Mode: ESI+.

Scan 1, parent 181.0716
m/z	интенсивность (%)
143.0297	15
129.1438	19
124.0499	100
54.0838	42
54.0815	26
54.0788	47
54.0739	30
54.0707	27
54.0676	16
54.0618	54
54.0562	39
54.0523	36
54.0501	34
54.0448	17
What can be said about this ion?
Likely formula C7H8N4O2 ([M+H]+, ion C7H9N4O2+). Some main peaks are unassigned, so the spectrum may be mixed. tR 3.9 min.

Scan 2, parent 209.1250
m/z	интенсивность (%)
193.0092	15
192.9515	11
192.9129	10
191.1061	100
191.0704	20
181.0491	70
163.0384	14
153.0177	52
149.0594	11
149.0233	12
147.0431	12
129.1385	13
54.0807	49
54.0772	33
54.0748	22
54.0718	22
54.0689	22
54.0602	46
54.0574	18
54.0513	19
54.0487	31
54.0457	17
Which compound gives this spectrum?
No annotation. tR 4.7 min.

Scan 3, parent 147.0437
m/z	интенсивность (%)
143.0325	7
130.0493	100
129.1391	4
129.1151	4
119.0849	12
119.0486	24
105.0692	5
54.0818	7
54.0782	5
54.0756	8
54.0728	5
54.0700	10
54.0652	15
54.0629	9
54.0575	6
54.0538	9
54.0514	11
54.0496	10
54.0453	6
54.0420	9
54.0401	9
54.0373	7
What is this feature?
Best ion formula, uncertain: C9H7O2+. Some main peaks are unassigned, so the spectrum may be mixed. tR 5.3 min.

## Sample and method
Organism: Homo sapiens
Mass spectrometer: LTQ Orbitrap
Material: urine
Time: 120 min
Method: positive ionization, DDA, LTQ Orbitrap
Treatment: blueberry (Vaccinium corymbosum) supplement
Title: FBMN Bilberry Blueberry Intervention Human Trial Urine
